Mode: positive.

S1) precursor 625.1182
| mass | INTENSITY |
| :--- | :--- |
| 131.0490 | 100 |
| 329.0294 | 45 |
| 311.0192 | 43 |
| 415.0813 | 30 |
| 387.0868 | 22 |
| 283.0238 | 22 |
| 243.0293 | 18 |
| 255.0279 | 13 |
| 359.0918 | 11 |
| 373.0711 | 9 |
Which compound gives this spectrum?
Tentative formulas, best first: C30H25O15+, score 0.85. If right, neutral C30H24O15, [M+H]+. Under C30H25O15+: assigned ions: 415.0813 C24H15O7+, 387.0868 C23H15O6+, 373.0711 C22H13O6+, 359.0918 C22H15O5+, 329.0294 C16H9O8+, 243.0293 C13H7O5+, 131.0490 C9H7O+. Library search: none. Observed at 409 s.

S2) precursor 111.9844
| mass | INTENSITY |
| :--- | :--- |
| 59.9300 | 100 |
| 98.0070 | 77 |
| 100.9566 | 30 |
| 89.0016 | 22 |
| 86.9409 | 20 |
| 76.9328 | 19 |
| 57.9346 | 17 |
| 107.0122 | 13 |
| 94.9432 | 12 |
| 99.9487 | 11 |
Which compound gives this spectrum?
Likely inorganic or metal-containing ion. (p = 0.80). Observed at 409 s.

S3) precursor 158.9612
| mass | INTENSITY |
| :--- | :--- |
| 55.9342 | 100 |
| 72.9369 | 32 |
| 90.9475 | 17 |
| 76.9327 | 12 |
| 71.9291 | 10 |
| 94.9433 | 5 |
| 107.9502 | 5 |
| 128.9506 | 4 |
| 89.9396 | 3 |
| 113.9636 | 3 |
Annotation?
Likely inorganic or metal-containing ion. (p = 0.80). Observed at 410 s.

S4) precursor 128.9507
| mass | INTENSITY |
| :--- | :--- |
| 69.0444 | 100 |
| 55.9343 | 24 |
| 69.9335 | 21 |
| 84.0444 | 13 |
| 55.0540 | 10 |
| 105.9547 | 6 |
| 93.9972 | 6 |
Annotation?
Best ion formula, uncertain: C2H3Cl2O2+. This spectrum alone may not be enough to confirm it. Some main peaks are unassigned, so the spectrum may be mixed. Observed at 410 s.

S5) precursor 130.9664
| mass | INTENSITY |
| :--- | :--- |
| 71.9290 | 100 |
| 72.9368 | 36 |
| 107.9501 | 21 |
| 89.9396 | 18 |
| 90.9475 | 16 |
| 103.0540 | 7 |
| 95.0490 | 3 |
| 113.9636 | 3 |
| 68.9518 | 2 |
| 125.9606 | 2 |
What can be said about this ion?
Likely inorganic or metal-containing ion. (p = 0.80). Observed at 410 s.

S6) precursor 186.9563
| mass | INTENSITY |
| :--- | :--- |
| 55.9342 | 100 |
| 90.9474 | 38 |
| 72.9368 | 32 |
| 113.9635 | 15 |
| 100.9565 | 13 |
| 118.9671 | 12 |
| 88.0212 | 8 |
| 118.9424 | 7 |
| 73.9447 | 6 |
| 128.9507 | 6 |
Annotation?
Likely inorganic or metal-containing ion. (p = 0.80). Observed at 410 s.

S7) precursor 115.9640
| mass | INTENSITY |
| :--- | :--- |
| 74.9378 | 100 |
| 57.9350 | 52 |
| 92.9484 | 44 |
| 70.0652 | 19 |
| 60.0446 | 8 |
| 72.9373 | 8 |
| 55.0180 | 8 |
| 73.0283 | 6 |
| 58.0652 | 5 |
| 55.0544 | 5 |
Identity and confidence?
Probably not a sample metabolite as such: nickel adduct ion, NiC2H4NO+. (p = 0.86). Observed at 412 s.

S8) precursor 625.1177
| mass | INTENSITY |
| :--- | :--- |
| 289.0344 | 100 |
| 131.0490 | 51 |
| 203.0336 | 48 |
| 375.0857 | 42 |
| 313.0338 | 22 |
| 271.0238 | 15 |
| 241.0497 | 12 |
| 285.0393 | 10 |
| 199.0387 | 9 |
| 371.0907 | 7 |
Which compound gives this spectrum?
Best ion formula, uncertain: C30H25O15+. (p = 0.57). Observed at 413 s.
Assigned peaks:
375.0857 C22H15O6+
371.0907 C23H15O5+
313.0338 C16H9O7+
289.0344 C14H9O7+
285.0393 C15H9O6+
241.0497 C14H9O4+
203.0336 C11H7O4+
199.0387 C12H7O3+
131.0490 C9H7O+

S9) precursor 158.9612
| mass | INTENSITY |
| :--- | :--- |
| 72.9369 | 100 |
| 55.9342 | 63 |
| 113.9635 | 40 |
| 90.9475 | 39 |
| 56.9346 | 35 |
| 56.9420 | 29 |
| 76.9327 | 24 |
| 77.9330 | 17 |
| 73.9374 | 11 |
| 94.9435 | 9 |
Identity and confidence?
Likely inorganic or metal-containing ion. (p = 0.80). Observed at 413 s.

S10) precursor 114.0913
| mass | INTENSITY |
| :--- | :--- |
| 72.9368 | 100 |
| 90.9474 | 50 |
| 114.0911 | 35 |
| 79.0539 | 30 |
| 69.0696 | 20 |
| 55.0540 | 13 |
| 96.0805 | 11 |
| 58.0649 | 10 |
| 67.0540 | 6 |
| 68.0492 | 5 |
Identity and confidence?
C6H12NO+; most likely C6H11NO as [M+H]+. No structure assigned. Some main peaks are unassigned, so the spectrum may be mixed. Observed at 413 s.

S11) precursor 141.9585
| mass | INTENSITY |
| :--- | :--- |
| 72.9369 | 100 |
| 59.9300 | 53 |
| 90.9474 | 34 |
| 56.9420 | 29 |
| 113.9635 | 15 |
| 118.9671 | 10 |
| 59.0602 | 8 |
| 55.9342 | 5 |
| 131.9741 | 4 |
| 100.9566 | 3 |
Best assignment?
Likely inorganic or metal-containing ion. (p = 0.80). Observed at 413 s.

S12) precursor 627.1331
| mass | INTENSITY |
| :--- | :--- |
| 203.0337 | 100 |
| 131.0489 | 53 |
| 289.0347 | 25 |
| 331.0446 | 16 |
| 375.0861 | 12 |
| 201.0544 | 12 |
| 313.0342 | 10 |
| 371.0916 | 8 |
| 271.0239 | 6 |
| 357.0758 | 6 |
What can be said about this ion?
Tentative formulas, best first: C30H27O15+, score 0.39; C28H28NaO15+, score 0.16. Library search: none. Observed at 415 s.

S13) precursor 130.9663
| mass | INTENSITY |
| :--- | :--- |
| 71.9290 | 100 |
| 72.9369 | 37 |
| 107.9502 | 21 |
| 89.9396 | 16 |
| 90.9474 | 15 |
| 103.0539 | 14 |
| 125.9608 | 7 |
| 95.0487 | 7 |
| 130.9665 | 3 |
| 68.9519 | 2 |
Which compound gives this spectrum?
Likely inorganic or metal-containing ion. (p = 0.80). Observed at 417 s.

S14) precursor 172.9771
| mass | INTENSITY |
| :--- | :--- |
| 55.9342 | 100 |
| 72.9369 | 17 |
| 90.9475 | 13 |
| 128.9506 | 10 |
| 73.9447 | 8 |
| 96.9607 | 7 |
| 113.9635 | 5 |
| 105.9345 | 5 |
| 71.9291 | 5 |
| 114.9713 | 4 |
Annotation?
Likely inorganic or metal-containing ion. (p = 0.80). Observed at 418 s.

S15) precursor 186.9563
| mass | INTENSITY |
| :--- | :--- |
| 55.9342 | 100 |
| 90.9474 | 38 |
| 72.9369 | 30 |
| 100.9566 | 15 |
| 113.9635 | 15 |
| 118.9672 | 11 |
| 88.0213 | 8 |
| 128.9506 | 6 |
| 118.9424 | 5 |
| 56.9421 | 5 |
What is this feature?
Likely inorganic or metal-containing ion. (p = 0.80). Observed at 418 s.

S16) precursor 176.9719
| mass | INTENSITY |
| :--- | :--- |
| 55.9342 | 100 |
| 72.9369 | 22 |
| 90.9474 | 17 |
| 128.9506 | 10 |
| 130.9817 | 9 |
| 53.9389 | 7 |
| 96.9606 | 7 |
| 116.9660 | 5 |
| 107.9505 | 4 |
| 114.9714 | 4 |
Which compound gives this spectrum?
Likely inorganic or metal-containing ion. (p = 0.80). Observed at 418 s.

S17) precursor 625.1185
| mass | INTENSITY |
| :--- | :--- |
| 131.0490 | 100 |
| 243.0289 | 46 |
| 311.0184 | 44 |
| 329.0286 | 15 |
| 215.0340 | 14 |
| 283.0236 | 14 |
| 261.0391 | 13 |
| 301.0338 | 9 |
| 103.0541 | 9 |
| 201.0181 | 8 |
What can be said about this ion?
Tentative formulas, best first: C30H25O15+, score 0.86. If right, neutral C30H24O15, [M+H]+. Under C30H25O15+: assigned ions: 329.0286 C16H9O8+, 301.0338 C15H9O7+, 261.0391 C13H9O6+, 243.0289 C13H7O5+, 215.0340 C12H7O4+, 131.0490 C9H7O+, 103.0541 C8H7+. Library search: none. Observed at 419 s.

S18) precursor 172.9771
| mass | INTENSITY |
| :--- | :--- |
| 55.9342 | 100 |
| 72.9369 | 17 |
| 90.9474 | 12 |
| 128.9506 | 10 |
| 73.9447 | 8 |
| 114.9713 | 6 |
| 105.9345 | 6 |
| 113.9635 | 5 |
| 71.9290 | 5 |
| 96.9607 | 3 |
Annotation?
Likely inorganic or metal-containing ion. (p = 0.80). Observed at 421 s.

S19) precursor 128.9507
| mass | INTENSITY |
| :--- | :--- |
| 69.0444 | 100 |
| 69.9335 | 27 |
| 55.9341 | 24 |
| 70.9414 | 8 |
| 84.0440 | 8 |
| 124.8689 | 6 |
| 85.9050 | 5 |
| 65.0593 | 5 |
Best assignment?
Best ion formula, uncertain: C2H3Cl2O2+. This spectrum alone may not be enough to confirm it. Some main peaks are unassigned, so the spectrum may be mixed. Observed at 424 s.

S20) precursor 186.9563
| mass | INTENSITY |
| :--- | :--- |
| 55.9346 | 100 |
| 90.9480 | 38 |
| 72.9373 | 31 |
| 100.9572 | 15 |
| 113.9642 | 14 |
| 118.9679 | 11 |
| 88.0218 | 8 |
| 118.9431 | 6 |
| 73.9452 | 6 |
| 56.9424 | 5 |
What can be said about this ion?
Likely inorganic or metal-containing ion. (p = 0.80). Observed at 425 s.

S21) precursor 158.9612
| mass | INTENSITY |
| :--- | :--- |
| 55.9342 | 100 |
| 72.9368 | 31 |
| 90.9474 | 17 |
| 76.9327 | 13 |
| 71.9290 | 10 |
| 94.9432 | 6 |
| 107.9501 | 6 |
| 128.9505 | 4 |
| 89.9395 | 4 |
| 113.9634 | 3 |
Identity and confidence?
Likely inorganic or metal-containing ion. (p = 0.80). Observed at 425 s.

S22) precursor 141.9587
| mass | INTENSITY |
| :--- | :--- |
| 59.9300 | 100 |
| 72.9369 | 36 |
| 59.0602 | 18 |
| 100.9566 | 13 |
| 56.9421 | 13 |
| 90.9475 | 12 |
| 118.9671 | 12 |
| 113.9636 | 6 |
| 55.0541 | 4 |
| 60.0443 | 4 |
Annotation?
Likely inorganic or metal-containing ion. (p = 0.80). Observed at 425 s.

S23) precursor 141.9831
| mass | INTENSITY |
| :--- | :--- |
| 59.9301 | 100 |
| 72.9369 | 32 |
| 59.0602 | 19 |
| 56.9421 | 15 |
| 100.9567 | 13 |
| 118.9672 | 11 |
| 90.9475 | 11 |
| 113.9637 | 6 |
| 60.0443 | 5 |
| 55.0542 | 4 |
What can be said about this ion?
Likely inorganic or metal-containing ion. (p = 0.80). Observed at 425 s.

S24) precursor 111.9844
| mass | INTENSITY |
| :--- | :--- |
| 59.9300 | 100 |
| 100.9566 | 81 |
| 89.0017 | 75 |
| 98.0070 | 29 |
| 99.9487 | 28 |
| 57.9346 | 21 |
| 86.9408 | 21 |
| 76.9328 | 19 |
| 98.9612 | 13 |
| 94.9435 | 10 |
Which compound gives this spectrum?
Likely inorganic or metal-containing ion. (p = 0.80). Observed at 426 s.

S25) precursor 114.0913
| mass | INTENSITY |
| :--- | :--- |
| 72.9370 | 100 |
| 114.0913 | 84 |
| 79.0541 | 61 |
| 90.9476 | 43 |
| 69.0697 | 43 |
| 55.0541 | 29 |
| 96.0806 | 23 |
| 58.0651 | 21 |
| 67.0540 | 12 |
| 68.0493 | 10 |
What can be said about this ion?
C6H12NO+; most likely C6H11NO as [M+H]+. No structure assigned. (p = 0.79). Observed at 426 s.
Assigned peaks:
114.0913 C6H12NO+ precursor
96.0806 C6H10N+ (loss of H2O)
79.0541 C6H7+ (loss of H2O + NH3)
69.0697 C5H9+ (loss of CH3NO)
68.0493 C4H6N+ (loss of C2H6O)
67.0540 C5H7+ (loss of CH5NO)
58.0651 C3H8N+ (loss of C3H4O)
55.0541 C4H7+ (loss of C2H5NO)
Candidates, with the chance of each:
12% Caprolactam, OC1=NCCCCC1 as [M+H]+
4% Aminocaproic acid, NCCCCCC(=O)O as [M+H-H2O]+
4% Leucine, CC(C)CC(N)C(=O)O as [M+H-H2O]+
3% 3-iminohexan-2-one, CCCC(=N)C(C)=O as [M+H]+
77% other

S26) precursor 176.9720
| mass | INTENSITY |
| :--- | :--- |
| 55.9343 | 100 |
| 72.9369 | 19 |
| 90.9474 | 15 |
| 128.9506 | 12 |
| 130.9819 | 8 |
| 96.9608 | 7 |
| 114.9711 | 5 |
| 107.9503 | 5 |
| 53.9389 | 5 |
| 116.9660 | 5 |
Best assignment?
Likely inorganic or metal-containing ion. (p = 0.80). Observed at 426 s.

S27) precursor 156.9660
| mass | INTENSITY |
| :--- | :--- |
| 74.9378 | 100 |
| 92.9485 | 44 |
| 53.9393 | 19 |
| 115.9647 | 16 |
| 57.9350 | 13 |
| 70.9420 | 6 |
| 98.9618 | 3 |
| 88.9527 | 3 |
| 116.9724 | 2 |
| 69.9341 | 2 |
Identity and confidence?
Likely inorganic or metal-containing ion. (p = 0.80). Observed at 427 s.

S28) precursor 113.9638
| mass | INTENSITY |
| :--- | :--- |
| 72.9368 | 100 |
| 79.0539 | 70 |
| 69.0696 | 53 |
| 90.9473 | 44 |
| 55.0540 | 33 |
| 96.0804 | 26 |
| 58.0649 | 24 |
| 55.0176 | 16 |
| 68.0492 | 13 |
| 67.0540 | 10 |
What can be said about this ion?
Probably not a sample metabolite as such: iron adduct ion, FeC2H4NO+. A better scan would help confirm this. (p = 0.95). Observed at 427 s.

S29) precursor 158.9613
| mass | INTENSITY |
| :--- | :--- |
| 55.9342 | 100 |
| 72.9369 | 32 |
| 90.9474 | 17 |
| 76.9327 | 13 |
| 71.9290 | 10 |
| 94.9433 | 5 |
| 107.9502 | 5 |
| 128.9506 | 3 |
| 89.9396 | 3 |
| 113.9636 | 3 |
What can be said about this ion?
Likely inorganic or metal-containing ion. (p = 0.80). Observed at 428 s.

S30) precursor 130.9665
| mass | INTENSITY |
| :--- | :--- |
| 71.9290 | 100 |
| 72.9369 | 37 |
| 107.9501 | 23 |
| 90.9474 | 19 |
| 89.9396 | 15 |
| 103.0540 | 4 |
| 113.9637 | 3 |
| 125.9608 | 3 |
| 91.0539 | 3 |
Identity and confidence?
Likely inorganic or metal-containing ion. (p = 0.80). Observed at 428 s.

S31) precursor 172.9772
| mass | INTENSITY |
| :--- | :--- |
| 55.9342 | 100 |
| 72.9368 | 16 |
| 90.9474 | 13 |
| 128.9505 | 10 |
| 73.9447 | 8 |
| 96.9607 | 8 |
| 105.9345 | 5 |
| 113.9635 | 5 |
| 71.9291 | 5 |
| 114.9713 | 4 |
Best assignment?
Likely inorganic or metal-containing ion. (p = 0.80). Observed at 428 s.

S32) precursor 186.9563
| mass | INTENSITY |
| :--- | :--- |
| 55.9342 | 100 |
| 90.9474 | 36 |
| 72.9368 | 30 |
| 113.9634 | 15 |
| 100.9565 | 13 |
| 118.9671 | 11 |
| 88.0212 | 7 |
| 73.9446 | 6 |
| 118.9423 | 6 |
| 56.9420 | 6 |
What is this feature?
Likely inorganic or metal-containing ion. (p = 0.80). Observed at 428 s.

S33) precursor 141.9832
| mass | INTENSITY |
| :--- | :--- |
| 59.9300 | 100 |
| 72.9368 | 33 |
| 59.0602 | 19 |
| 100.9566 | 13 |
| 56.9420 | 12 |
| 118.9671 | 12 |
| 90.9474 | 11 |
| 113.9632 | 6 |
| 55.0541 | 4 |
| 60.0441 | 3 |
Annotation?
Likely inorganic or metal-containing ion. (p = 0.80). Observed at 428 s.

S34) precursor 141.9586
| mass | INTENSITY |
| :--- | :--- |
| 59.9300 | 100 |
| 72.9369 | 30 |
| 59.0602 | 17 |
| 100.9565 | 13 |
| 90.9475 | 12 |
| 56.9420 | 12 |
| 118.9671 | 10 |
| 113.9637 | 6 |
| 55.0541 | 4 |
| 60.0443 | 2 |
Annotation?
Likely inorganic or metal-containing ion. (p = 0.80). Observed at 428 s.

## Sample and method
Source: Piper
Acquired on: Orbitrap ID-X
Preparation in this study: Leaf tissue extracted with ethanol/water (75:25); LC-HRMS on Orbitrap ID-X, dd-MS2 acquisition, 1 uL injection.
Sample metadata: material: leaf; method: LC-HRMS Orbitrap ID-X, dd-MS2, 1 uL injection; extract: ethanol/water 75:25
Title: Piper Plants LC-HRMS Screening
Tags: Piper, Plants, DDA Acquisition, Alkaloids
